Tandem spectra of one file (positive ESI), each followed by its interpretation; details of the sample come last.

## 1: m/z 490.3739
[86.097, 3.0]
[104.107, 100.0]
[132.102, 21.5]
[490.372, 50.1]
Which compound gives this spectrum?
Likely LDGCC 16:0, CCCCCCCCCCCCCCCC(=O)OCC(O)COC(OCC[N+](C)(C)C)C(=O)[O-] or a close isomer (C26H51NO7, [M+H]+). RT = 835 s.
Structure candidates for C26H51NO7 [M+H]+, most likely first: LDGCC 16:0, CCCCCCCCCCCCCCCC(=O)OCC(O)COC(OCC[N+](C)(C)C)C(=O)[O-], p=0.84; something else, p=0.16
Peak formulas, by exact mass: 104.107: C5H14NO+; 132.102: C6H14NO2+; 490.372: precursor

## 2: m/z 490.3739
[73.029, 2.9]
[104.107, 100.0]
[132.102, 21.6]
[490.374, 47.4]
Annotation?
Likely LDGCC 16:0, CCCCCCCCCCCCCCCC(=O)OCC(O)COC(OCC[N+](C)(C)C)C(=O)[O-] or a close isomer (C26H51NO7, [M+H]+). RT = 847 s.
Structure candidates for C26H51NO7 [M+H]+, most likely first: LDGCC 16:0, CCCCCCCCCCCCCCCC(=O)OCC(O)COC(OCC[N+](C)(C)C)C(=O)[O-], p=0.84; something else, p=0.16
Peak formulas, by exact mass: 104.107: C5H14NO+; 132.102: C6H14NO2+; 490.374: precursor

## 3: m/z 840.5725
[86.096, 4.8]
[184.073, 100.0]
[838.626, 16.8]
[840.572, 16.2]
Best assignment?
Ion formula probably C46H83NO10P+. RT = 883 s.
Peak formulas, by exact mass: 86.096: C5H12N+; 184.073: C5H15NO4P+; 840.572: precursor

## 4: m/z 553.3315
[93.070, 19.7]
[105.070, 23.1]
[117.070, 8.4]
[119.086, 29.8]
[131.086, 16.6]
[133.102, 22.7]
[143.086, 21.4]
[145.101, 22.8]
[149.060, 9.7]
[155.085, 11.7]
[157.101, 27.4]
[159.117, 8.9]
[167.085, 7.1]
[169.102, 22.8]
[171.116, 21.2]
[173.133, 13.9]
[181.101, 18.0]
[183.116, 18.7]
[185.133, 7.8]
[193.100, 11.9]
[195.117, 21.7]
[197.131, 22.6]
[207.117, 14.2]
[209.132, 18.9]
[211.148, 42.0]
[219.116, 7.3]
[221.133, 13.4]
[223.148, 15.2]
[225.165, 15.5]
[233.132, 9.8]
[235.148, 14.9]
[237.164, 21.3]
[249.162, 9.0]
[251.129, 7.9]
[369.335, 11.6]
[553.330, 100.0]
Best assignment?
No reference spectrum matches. Ranked ion formulas (unconfirmed): C37H45O4+, score 0.60. Under C37H45O4+: peaks explained: 251.129 C14H19O4+, 237.164 C18H21+, 235.148 C18H19+, 233.132 C18H17+, 225.165 C17H21+, 223.148 C17H19+, 221.133 C17H17+, 211.148 C16H19+, 209.132 C16H17+, 207.117 C16H15+, 195.117 C15H15+, 185.133 C14H17+, 183.116 C14H15+, 181.101 C14H13+, 173.133 C13H17+, 171.116 C13H15+, 169.102 C13H13+, 159.117 C12H15+, 157.101 C12H13+, 155.085 C12H11+, 149.060 C9H9O2+, 145.101 C11H13+, 143.086 C11H11+, 133.102 C10H13+, 131.086 C10H11+, 119.086 C9H11+, 117.070 C9H9+, 105.070 C8H9+, 93.070 C7H9+. RT = 905 s

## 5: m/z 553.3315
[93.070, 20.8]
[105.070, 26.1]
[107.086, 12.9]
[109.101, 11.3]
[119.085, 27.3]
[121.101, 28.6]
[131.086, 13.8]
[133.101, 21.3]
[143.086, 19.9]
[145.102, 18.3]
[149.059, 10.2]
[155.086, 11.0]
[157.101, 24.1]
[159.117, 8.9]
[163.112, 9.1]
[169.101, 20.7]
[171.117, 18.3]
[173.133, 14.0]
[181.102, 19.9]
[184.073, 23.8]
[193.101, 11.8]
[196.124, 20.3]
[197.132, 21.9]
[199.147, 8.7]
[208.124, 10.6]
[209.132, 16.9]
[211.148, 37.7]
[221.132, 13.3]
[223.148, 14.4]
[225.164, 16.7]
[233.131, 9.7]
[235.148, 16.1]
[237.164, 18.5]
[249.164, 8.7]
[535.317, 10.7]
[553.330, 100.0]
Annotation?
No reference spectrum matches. Ranked ion formulas (unconfirmed): C37H45O4+, score 0.77. Under C37H45O4+: fragments: 249.164 C19H21+, 237.164 C18H21+, 235.148 C18H19+, 225.164 C17H21+, 223.148 C17H19+, 221.132 C17H17+, 211.148 C16H19+, 209.132 C16H17+, 197.132 C15H17+, 193.101 C15H13+, 181.102 C14H13+, 173.133 C13H17+, 171.117 C13H15+, 169.101 C13H13+, 163.112 C11H15O+, 159.117 C12H15+, 157.101 C12H13+, 155.086 C12H11+, 149.059 C9H9O2+, 145.102 C11H13+, 143.086 C11H11+, 133.101 C10H13+, 131.086 C10H11+, 121.101 C9H13+, 119.085 C9H11+, 109.101 C8H13+, 107.086 C8H11+, 105.070 C8H9+, 93.070 C7H9+. RT = 917 s

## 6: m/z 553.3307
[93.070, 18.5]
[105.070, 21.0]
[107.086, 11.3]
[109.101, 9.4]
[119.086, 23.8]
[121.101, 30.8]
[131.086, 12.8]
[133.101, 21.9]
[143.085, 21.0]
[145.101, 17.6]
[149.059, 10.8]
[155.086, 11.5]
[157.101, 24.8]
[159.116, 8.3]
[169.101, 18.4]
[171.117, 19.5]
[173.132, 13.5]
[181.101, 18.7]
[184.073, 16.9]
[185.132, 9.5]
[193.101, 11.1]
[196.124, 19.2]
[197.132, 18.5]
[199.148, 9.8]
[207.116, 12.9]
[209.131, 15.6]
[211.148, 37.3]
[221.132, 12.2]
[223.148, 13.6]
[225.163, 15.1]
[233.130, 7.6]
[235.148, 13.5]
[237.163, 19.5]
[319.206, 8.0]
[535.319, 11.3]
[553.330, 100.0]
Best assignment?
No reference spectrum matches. Ranked ion formulas (unconfirmed): C37H45O4+, score 0.86. Under C37H45O4+: fragment formulas: 535.319 C37H43O3+, 319.206 C23H27O+, 237.163 C18H21+, 235.148 C18H19+, 225.163 C17H21+, 223.148 C17H19+, 221.132 C17H17+, 211.148 C16H19+, 199.148 C15H19+, 193.101 C15H13+, 185.132 C14H17+, 181.101 C14H13+, 173.132 C13H17+, 171.117 C13H15+, 169.101 C13H13+, 159.116 C12H15+, 157.101 C12H13+, 155.086 C12H11+, 149.059 C9H9O2+, 145.101 C11H13+, 143.085 C11H11+, 133.101 C10H13+, 131.086 C10H11+, 121.101 C9H13+, 119.086 C9H11+, 109.101 C8H13+, 107.086 C8H11+, 105.070 C8H9+, 93.070 C7H9+. RT = 918 s

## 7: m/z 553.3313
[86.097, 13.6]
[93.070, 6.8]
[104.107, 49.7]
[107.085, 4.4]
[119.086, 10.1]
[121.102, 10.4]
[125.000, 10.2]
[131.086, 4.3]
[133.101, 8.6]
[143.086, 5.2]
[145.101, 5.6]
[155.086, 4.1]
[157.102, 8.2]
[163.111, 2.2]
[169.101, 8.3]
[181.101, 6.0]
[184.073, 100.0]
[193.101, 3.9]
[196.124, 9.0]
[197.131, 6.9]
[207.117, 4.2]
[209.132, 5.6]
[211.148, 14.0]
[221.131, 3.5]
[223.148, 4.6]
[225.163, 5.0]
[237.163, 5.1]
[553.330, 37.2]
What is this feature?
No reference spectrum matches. Formula: undetermined. Fragments with one fitting formula: 169.101 C13H13+, 157.102 C12H13+, 145.101 C11H13+, 143.086 C11H11+, 133.101 C10H13+, 121.102 C9H13+, 119.086 C9H11+, 104.107 C5H14NO+, 93.070 C7H9+, 86.097 C5H12N+. Possible markers: 104.107 (choline). RT = 932 s

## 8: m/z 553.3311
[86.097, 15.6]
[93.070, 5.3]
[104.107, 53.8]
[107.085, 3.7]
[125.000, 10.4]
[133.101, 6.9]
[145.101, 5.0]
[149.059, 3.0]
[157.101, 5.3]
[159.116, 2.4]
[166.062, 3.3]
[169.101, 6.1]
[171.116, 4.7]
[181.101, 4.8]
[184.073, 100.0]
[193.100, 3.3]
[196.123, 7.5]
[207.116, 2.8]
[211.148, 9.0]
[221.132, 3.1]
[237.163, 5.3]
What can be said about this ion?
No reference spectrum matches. Formula: undetermined. Fragments with one fitting formula: 169.101 C13H13+, 157.101 C12H13+, 133.101 C10H13+, 104.107 C5H14NO+, 93.070 C7H9+, 86.097 C5H12N+. Possible markers: 104.107 (choline). RT = 933 s

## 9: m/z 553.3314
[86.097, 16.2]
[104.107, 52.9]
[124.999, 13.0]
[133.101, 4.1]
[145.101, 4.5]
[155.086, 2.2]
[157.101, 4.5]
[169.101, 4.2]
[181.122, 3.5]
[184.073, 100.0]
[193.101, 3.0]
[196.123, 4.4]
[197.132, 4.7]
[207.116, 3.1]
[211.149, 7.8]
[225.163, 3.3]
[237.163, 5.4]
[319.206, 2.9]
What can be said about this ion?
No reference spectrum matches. Formula: undetermined. Fragments with one fitting formula: 104.107 C5H14NO+, 86.097 C5H12N+. Possible markers: 104.107 (choline). RT = 934 s

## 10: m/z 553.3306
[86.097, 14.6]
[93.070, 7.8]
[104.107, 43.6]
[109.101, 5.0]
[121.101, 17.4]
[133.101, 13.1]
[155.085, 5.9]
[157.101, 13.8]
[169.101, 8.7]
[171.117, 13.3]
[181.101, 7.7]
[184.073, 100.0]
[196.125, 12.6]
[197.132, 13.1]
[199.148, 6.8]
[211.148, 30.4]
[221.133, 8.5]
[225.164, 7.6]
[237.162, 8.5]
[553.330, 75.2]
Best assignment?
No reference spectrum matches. Formula: undetermined. Fragments with one fitting formula: 171.117 C13H15+, 169.101 C13H13+, 157.101 C12H13+, 121.101 C9H13+, 109.101 C8H13+, 104.107 C5H14NO+, 93.070 C7H9+, 86.097 C5H12N+. Possible markers: 104.107 (choline). RT = 949 s

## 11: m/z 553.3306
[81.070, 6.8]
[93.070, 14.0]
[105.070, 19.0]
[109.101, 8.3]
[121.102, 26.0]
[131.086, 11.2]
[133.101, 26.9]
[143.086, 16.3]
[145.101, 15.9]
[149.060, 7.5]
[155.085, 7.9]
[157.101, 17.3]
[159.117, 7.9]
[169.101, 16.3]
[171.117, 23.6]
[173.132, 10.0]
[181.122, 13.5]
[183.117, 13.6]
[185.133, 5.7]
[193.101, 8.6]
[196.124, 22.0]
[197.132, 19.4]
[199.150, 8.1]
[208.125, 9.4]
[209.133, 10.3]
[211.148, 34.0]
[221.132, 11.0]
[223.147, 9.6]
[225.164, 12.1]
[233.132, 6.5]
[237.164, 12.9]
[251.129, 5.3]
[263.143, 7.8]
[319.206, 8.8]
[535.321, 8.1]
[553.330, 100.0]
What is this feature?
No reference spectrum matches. Ranked ion formulas (unconfirmed): C37H45O4+, score 0.77. Under C37H45O4+: assigned ions: 535.321 C37H43O3+, 319.206 C23H27O+, 263.143 C19H19O+, 251.129 C14H19O4+, 237.164 C18H21+, 233.132 C18H17+, 225.164 C17H21+, 221.132 C17H17+, 211.148 C16H19+, 209.133 C16H17+, 193.101 C15H13+, 185.133 C14H17+, 183.117 C14H15+, 181.122 C11H17O2+, 173.132 C13H17+, 171.117 C13H15+, 169.101 C13H13+, 159.117 C12H15+, 157.101 C12H13+, 155.085 C12H11+, 149.060 C9H9O2+, 145.101 C11H13+, 143.086 C11H11+, 133.101 C10H13+, 131.086 C10H11+, 121.102 C9H13+, 109.101 C8H13+, 105.070 C8H9+, 93.070 C7H9+, 81.070 C6H9+. Precursor loses H2O to 535.321. RT = 963 s

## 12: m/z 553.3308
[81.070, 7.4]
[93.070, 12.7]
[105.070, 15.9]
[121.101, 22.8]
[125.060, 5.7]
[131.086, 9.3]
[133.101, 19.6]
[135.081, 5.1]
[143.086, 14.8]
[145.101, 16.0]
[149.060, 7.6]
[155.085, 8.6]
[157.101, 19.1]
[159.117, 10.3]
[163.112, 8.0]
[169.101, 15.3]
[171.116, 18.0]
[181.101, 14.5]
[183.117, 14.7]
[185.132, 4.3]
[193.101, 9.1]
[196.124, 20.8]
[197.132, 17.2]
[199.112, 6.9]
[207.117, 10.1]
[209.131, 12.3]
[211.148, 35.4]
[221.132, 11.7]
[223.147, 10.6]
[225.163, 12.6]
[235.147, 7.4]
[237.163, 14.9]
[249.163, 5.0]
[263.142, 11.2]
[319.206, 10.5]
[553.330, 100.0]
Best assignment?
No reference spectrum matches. Formula: undetermined. Fragments with one fitting formula: 171.116 C13H15+, 169.101 C13H13+, 163.112 C11H15O+, 159.117 C12H15+, 157.101 C12H13+, 155.085 C12H11+, 145.101 C11H13+, 143.086 C11H11+, 135.081 C9H11O+, 133.101 C10H13+, 131.086 C10H11+, 125.060 C7H9O2+, 121.101 C9H13+, 105.070 C8H9+, 93.070 C7H9+, 81.070 C6H9+. RT = 964 s

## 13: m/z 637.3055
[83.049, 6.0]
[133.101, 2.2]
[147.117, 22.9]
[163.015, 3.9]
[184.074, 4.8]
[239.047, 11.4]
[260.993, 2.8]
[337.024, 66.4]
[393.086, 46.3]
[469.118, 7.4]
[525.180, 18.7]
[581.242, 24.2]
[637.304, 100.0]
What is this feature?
[M+H]+ of C33H50O8P2; best candidate, uncertain: CC(C)(C)c1ccc(OP2(=O)OCC3(CO2)COP(=O)(Oc2ccc(C(C)(C)C)cc2C(C)(C)C)OC3)c(C(C)(C)C)c1. RT = 979 s.
Structure candidates for C33H50O8P2 [M+H]+, most likely first: CC(C)(C)c1ccc(OP2(=O)OCC3(CO2)COP(=O)(Oc2ccc(C(C)(C)C)cc2C(C)(C)C)OC3)c(C(C)(C)C)c1, p=0.64; something else, p=0.36
Peak formulas, by exact mass: 83.049: C5H7O+; 147.117: C11H15+; 163.015: C5H8O4P+; 239.047: C11H12O4P+; 260.993: C5H11O8P2+; 337.024: C11H15O8P2+; 393.086: C15H23O8P2+; 469.118: C21H27O8P2+; 525.180: C25H35O8P2+; 581.242: C29H43O8P2+ (loss of C4H8); 637.304: precursor

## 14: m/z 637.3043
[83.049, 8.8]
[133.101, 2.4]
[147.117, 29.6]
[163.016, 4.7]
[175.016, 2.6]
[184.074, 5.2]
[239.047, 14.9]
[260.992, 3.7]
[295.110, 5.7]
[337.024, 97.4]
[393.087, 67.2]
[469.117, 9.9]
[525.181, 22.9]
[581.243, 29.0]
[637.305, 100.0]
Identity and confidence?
[M+H]+ of C33H50O8P2; best candidate, uncertain: CC(C)(C)c1ccc(OP2(=O)OCC3(CO2)COP(=O)(Oc2ccc(C(C)(C)C)cc2C(C)(C)C)OC3)c(C(C)(C)C)c1. RT = 980 s.
Structure candidates for C33H50O8P2 [M+H]+, most likely first: CC(C)(C)c1ccc(OP2(=O)OCC3(CO2)COP(=O)(Oc2ccc(C(C)(C)C)cc2C(C)(C)C)OC3)c(C(C)(C)C)c1, p=0.63; something else, p=0.37
Peak formulas, by exact mass: 83.049: C5H7O+; 147.117: C11H15+; 163.016: C5H8O4P+; 239.047: C11H12O4P+; 295.110: C15H20O4P+; 337.024: C11H15O8P2+; 393.087: C15H23O8P2+; 469.117: C21H27O8P2+; 525.181: C25H35O8P2+; 581.243: C29H43O8P2+ (loss of C4H8); 637.305: precursor

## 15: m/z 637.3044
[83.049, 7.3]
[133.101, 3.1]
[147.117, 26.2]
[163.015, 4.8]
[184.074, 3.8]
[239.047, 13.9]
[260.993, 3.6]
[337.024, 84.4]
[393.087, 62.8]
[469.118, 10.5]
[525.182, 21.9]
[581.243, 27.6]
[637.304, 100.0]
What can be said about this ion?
[M+H]+ of C33H50O8P2; best candidate, uncertain: CC(C)(C)c1ccc(OP2(=O)OCC3(CO2)COP(=O)(Oc2ccc(C(C)(C)C)cc2C(C)(C)C)OC3)c(C(C)(C)C)c1. RT = 981 s.
Structure candidates for C33H50O8P2 [M+H]+, most likely first: CC(C)(C)c1ccc(OP2(=O)OCC3(CO2)COP(=O)(Oc2ccc(C(C)(C)C)cc2C(C)(C)C)OC3)c(C(C)(C)C)c1, p=0.64; something else, p=0.36
Peak formulas, by exact mass: 83.049: C5H7O+; 147.117: C11H15+; 163.015: C5H8O4P+; 239.047: C11H12O4P+; 260.993: C5H11O8P2+; 337.024: C11H15O8P2+; 393.087: C15H23O8P2+; 469.118: C21H27O8P2+; 525.182: C25H35O8P2+; 581.243: C29H43O8P2+ (loss of C4H8); 637.304: precursor

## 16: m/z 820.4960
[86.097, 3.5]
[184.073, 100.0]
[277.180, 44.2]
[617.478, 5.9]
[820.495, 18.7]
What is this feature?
Ion formula probably C41H75NO13P+. RT = 985 s.
Peak formulas, by exact mass: 184.073: C5H15NO4P+; 277.180: C17H25O3+; 617.478: C38H65O6+; 820.495: precursor

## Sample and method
Organism: Orbicella faveolata
Acquired on: impact II
Preparation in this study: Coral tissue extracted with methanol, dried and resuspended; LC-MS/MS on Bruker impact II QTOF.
Sample: time: Summer; material: coral tissue extract
Project: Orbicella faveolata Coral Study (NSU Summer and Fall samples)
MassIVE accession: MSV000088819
